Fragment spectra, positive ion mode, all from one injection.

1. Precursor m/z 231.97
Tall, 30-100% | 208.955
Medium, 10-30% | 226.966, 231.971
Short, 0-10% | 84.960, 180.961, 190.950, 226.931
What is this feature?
Likely inorganic or metal-containing ion. Confidence 0.80. tR 33 s.

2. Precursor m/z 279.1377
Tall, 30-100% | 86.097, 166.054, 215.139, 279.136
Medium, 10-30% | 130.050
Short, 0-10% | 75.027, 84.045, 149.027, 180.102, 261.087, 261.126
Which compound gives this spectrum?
Small ions: 130.050 C5H8NO3+, 86.097 C5H12N+. Often a marker: 86.097 (leucine or isoleucine immonium); isomers are possible. Formula: undetermined. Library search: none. tR 56 s.

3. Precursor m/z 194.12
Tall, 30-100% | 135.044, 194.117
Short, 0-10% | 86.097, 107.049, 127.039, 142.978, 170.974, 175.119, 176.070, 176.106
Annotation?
Small ions: 86.097 C5H12N+. Formula: undetermined. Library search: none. tR 60 s.

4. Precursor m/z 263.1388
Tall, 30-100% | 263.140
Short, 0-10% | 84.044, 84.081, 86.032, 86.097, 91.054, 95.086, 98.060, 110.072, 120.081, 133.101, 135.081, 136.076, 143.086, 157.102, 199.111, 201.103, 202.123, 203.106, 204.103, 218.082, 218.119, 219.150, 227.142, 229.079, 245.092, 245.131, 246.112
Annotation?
Small ions: 120.081 C8H10N+, 98.060 C5H8NO+, 91.054 C7H7+. Often a marker: 120.081 (phenylalanine immonium), 91.054 (benzyl or tropylium); isomers are possible. Formula: undetermined. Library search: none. tR 66 s.

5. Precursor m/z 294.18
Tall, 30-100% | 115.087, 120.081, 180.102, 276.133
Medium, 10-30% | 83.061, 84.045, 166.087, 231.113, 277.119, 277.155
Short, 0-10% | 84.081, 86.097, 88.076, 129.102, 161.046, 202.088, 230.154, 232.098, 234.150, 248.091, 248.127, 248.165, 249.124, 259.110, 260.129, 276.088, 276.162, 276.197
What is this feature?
Small ions: 120.081 C8H10N+, 115.087 C5H11N2O+, 83.061 C4H7N2+. Often a marker: 120.081 (phenylalanine immonium); isomers are possible. Formula: undetermined. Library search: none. tR 146 s.

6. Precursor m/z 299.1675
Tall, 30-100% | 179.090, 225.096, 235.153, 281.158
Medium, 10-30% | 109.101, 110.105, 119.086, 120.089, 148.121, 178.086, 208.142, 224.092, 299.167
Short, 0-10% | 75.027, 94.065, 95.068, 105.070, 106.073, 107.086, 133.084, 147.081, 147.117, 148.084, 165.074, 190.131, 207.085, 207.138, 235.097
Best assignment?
Tentative composition C15H24NO5+. What was isolated is the M+1 isotope of that ion. tR 190 s.

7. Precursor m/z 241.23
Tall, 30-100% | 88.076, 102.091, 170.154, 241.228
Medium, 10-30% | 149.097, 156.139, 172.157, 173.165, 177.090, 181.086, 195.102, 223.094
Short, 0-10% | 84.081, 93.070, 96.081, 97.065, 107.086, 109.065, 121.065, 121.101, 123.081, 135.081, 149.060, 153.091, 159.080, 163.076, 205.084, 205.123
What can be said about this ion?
Formula: undetermined. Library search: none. tR 192 s.

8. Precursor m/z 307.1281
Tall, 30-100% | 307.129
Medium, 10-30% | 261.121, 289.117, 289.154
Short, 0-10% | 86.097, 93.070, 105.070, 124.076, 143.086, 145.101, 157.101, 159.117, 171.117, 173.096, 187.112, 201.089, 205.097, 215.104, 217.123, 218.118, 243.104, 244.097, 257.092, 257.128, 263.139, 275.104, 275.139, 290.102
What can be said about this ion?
Small ions: 124.076 C7H10NO+, 93.070 C7H9+, 86.097 C5H12N+. Formula: undetermined. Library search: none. tR 192 s.

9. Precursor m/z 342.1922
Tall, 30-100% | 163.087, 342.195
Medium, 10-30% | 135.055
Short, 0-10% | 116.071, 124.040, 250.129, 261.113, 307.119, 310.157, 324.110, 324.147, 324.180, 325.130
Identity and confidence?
Formula: undetermined. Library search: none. tR 227 s.

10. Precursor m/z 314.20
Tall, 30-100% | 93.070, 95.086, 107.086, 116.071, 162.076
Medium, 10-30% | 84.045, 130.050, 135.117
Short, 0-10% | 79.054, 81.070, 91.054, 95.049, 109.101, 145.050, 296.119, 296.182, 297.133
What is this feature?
Small ions: 107.086 C8H11+, 95.086 C7H11+, 93.070 C7H9+. Formula: undetermined. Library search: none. tR 248 s.

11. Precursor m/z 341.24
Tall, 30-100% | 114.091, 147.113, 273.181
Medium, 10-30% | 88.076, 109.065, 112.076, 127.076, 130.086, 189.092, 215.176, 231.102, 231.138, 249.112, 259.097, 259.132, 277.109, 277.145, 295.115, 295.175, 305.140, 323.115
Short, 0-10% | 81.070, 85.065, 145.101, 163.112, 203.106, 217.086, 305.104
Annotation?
Small ions: 147.113 C6H15N2O2+, 127.076 C7H11O2+, 114.091 C6H12NO+. Formula: undetermined. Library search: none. tR 257 s.

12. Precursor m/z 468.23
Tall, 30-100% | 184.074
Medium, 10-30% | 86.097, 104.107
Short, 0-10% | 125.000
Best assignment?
Small ions: 104.107 C5H14NO+, 86.097 C5H12N+. Often a marker: 104.107 (choline); isomers are possible. Formula: undetermined. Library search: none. tR 261 s.

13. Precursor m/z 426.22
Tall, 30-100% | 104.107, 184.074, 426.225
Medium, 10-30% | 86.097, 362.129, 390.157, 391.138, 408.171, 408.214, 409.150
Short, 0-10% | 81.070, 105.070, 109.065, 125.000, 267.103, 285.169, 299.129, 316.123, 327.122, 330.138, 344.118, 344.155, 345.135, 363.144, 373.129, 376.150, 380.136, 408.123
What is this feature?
Small ions: 109.065 C7H9O+, 104.107 C5H14NO+, 86.097 C5H12N+. Often a marker: 104.107 (choline); isomers are possible. Formula: undetermined. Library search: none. tR 261 s.

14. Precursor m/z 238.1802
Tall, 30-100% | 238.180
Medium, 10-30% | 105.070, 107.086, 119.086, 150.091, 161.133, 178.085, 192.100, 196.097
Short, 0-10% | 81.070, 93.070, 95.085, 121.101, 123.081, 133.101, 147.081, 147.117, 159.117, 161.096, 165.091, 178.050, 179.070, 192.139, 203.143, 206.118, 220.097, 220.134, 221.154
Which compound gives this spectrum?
Small ions: 161.133 C12H17+, 150.091 C9H12NO+, 119.086 C9H11+. Formula: undetermined. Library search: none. tR 280 s.

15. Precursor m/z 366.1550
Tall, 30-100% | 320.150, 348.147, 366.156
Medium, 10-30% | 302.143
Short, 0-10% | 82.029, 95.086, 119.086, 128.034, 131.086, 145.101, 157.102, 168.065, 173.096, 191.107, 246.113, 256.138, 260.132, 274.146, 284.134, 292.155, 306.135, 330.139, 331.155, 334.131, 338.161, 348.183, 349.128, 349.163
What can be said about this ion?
Small ions: 128.034 C5H6NO3+, 95.086 C7H11+, 82.029 C4H4NO+. Formula: undetermined. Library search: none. tR 291 s.

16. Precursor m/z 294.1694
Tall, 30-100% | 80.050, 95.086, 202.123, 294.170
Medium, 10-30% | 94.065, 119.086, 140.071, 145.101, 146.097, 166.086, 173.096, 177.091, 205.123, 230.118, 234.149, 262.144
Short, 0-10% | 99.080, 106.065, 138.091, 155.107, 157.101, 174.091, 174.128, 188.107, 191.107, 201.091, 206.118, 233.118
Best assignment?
Small ions: 140.071 C7H10NO2+, 95.086 C7H11+, 80.050 C5H6N+. Formula: undetermined. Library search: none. tR 308 s.

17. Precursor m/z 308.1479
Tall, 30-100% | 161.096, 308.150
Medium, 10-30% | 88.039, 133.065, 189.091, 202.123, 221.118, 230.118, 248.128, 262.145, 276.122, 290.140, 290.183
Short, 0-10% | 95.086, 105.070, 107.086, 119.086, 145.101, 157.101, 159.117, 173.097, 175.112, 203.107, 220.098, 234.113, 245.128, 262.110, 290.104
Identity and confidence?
Small ions: 119.086 C9H11+, 95.086 C7H11+, 88.039 C3H6NO2+. Formula: undetermined. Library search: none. tR 309 s.

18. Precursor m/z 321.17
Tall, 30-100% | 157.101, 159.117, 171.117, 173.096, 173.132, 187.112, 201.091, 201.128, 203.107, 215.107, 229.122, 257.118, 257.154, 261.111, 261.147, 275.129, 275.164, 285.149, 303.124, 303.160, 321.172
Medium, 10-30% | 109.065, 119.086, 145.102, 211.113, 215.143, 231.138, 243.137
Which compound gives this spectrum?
Small ions: 173.132 C13H17+, 171.117 C13H15+, 159.117 C12H15+. Formula: undetermined. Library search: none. tR 315 s.

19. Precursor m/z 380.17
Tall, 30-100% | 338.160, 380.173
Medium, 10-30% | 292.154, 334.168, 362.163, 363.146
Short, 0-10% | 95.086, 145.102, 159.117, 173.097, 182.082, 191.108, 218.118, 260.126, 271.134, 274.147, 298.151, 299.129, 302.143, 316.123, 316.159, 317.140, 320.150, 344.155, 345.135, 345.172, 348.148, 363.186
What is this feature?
Small ions: 159.117 C12H15+, 95.086 C7H11+. Formula: undetermined. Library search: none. tR 316 s.

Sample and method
Source given for the study: environmental samples
Mass spectrometer: Q Exactive
Material: seawater dissolved organic matter
Latitude and longitude as deposited: 34.85 N, 121.45 W
Method: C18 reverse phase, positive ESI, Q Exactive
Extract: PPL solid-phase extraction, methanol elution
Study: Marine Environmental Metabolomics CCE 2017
